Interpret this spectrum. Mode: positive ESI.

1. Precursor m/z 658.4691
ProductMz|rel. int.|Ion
85.1020|3.9|
89.0602|100.0|
117.0555|4.0|
117.0921|7.5|C6H13O2+
133.0860|57.5|
155.1805|3.9|
173.0313|4.1|
177.1132|6.2|
205.1088|4.2|C9H17O5+
221.1405|3.8|
255.2348|18.3|C16H31O2+
309.2835|21.1|
447.3531|6.3|
578.0400|4.2|
Best ion formula, uncertain: C39H64NO7+. Retention 7.1 min.

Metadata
Organism: Homo sapiens
MS platform: Q Exactive
Study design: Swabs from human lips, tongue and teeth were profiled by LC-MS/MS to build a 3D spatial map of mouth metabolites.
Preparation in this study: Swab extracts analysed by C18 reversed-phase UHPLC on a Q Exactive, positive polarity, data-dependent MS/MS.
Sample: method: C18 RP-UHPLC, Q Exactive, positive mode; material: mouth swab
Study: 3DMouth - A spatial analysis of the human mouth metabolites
Keywords: Human, Swab, Mouth, Teeth
